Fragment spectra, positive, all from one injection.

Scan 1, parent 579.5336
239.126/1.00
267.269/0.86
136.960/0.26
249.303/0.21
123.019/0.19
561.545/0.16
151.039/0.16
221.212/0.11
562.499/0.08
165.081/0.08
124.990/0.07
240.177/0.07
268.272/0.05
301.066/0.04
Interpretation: Ion formula C37H71O4+; adduct and structure open. This scan alone may not settle the call. Retention time: 52.2 min.

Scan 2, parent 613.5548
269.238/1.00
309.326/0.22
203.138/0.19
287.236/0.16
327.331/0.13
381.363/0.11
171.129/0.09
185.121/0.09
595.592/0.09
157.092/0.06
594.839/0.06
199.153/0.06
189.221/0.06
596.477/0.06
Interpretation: Best ion formula, uncertain: C41H73O3+. This scan alone may not settle the call. Some main peaks are unassigned, so the spectrum may be mixed. Retention time: 52.2 min.

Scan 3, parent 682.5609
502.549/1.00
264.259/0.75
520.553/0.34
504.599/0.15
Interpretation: Best ion formula, uncertain: C40H76NO7+. Retention time: 52.3 min.

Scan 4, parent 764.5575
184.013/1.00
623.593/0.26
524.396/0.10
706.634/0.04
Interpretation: Tentatively the lipid PC 36:4 (C44H80NO8P, [M+H-H2O]+). Retention time: 52.3 min.

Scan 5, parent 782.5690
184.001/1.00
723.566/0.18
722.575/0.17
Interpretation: Fragments: 723.566 C43H80O6P+, 184.001 C3H7NO6P+. Probably PC 36:4, C44H80NO8P, as [M+H]+. Retention time: 52.4 min.

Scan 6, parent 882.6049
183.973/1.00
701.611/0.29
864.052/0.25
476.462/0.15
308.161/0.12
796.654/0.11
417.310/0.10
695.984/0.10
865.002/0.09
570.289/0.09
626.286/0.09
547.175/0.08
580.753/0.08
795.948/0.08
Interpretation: Best ion formula, uncertain: C45H89NO13P+. Another ion of the same compound would help confirm this. Retention time: 52.5 min.

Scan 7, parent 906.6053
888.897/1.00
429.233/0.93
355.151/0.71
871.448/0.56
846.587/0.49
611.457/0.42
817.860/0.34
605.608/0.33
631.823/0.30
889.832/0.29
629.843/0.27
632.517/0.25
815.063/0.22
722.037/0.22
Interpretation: Neutral losses: C2H4O2 to 846.587. Fragments: 846.587 C45H85NO11P+, 632.517 C39H71NO3P+, 355.151 C14H28O8P+. Best ion formula, uncertain: C47H89NO13P+. Some main peaks are unassigned, so the spectrum may be mixed. Retention time: 52.5 min.

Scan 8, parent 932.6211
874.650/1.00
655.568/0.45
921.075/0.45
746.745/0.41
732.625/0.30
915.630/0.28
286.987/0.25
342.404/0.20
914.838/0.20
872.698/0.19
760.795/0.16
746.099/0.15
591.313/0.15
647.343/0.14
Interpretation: Assigned ions: 732.625 C42H87NO6P+, 591.313 C25H52O13P+. Best ion formula, uncertain: C49H91NO13P+. Some main peaks are unassigned, so the spectrum may be mixed. Retention time: 52.6 min.

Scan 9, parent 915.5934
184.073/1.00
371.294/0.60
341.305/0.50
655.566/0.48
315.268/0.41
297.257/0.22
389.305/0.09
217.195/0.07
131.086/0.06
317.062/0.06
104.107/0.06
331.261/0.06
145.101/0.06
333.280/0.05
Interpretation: By mass alone: 145.101 C11H13+, 131.086 C10H11+, 104.107 C5H14NO+. No formula scored well. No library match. Retention time: 52.6 min.

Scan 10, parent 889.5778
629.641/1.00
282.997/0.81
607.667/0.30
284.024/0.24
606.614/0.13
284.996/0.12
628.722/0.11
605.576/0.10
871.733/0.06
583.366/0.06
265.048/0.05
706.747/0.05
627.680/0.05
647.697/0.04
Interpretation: Best ion formula, uncertain: C47H86O13P+. Another ion of the same compound would help confirm this. Some main peaks are unassigned, so the spectrum may be mixed. Retention time: 52.6 min.

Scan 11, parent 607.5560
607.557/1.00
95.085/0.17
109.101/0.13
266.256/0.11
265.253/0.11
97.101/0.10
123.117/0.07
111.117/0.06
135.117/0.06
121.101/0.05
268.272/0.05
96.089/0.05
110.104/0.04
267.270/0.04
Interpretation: Best ion formula, uncertain: C39H73O4+. The selected precursor is its M+2 isotope peak. Retention time: 52.6 min.

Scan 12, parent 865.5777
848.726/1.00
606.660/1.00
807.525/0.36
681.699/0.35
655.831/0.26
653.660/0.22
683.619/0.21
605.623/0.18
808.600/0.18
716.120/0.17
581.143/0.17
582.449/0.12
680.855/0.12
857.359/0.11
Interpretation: Best ion formula, uncertain: C45H86O13P+. Another ion of the same compound would help confirm this. Some main peaks are unassigned, so the spectrum may be mixed. Retention time: 52.7 min.

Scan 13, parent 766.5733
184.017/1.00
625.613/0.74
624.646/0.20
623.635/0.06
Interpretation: Best ion formula, uncertain: C44H81NO7P+. Retention time: 52.9 min.

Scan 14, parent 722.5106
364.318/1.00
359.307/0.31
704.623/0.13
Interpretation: Best ion formula, uncertain: C41H73NO7P+. This scan alone may not settle the call. Retention time: 53.2 min.

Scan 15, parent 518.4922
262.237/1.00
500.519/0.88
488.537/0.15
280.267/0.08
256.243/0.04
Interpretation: Ion formula C34H64NO2+; adduct and structure open. This scan alone may not settle the call. Some main peaks are unassigned, so the spectrum may be mixed. Retention time: 53.2 min.

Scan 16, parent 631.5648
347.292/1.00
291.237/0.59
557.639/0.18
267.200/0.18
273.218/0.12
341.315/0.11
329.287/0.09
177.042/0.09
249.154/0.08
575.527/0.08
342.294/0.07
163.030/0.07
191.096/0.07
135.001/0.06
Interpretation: Best ion formula, uncertain: C41H75O4+. This scan alone may not settle the call. Retention time: 53.3 min.

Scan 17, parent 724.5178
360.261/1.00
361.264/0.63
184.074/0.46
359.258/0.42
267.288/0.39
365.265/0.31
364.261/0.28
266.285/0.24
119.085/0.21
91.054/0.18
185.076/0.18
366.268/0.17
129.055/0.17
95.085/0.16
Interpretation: Ion formula C41H73NO7P+; adduct and structure open. Class: Glycerophospholipids. The selected precursor is its M+2 isotope peak. Retention time: 53.3 min.

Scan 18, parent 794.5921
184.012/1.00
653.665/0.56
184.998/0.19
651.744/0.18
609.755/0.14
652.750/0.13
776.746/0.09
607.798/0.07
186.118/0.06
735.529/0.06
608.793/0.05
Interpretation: Best ion formula, uncertain: C42H85NO10P+. This scan alone may not settle the call. Retention time: 53.3 min.

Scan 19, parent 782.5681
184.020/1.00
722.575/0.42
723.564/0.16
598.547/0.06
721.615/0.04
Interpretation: Best ion formula, uncertain: C44H81NO8P+. Retention time: 53.4 min.

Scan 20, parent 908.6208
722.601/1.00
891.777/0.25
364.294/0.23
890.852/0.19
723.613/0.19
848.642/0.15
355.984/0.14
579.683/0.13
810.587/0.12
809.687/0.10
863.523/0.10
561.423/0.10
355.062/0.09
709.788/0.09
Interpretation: Best ion formula, uncertain: C47H91NO13P+. This scan alone may not settle the call. Retention time: 53.4 min.

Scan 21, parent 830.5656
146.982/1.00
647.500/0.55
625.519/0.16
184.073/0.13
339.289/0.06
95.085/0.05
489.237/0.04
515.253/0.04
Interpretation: Assigned ions: 515.253 C27H41NaO6P+, 489.237 C25H39NaO6P+, 339.289 C21H39O3+, 146.982 C2H5NaO4P+, 95.085 C7H11+. Ion C46H82NNaO8P+, likely [M+Na]+ of C46H82NO8P; structure open. Retention time: 53.4 min.

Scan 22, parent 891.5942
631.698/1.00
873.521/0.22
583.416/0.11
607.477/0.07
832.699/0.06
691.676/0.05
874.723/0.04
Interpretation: Best ion formula, uncertain: C47H88O13P+. Another ion of the same compound would help confirm this. Some main peaks are unassigned, so the spectrum may be mixed. Retention time: 53.5 min.

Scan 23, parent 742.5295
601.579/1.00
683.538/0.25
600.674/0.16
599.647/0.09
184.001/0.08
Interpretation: Probably PE 36:4, C41H74NO8P, as [M+H]+. The selected precursor is its M+2 isotope peak. Retention time: 53.6 min.

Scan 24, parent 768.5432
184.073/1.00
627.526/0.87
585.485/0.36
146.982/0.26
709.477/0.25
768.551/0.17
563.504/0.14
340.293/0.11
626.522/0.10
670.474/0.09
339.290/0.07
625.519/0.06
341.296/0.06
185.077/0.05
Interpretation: Neutral losses: C2H8NO4P to 627.526. Best ion formula, uncertain: C43H77NO8P+. The selected precursor is its M+2 isotope peak. Retention time: 53.9 min.

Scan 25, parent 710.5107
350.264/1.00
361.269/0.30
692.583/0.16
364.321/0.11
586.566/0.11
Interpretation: Best ion formula, uncertain: C40H73NO7P+. This scan alone may not settle the call. Retention time: 54.0 min.

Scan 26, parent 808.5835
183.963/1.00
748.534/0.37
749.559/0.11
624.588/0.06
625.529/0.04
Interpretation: Fragment formulas: 625.529 C38H74O4P+, 183.963 C2H3NO7P+. Ion C46H83NO8P+, likely [M+H]+ of C46H82NO8P; structure open. Retention time: 54.2 min.

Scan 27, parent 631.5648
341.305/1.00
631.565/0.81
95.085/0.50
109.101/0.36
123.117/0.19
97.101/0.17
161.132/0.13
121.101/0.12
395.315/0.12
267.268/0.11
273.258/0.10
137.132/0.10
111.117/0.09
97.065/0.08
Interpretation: Fragments: 341.305 C21H41O3+, 123.117 C9H15+, 109.101 C8H13+, 95.085 C7H11+. Ion C41H75O4+, likely [M+H-H2O]+ of C41H76O5; structure open. Class: Glycerolipids. Retention time: 54.3 min.

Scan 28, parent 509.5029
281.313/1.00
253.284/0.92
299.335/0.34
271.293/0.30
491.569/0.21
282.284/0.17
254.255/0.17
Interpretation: Ion formula C32H65N2O2+; adduct and structure open. This scan alone may not settle the call. Some main peaks are unassigned, so the spectrum may be mixed. Retention time: 54.3 min.

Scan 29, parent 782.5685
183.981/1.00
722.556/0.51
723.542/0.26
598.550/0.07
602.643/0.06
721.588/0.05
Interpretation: Best ion formula, uncertain: C44H81NO8P+. Retention time: 54.4 min.

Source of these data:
Sample origin: Homo sapiens
Acquired on: LTQ Orbitrap Velos
Method: lipidomics, positive mode
Time: 7 hours
Treatment: MERS-CoV delta4b mutant infection
Material: Calu-3 2B4 cells
Title: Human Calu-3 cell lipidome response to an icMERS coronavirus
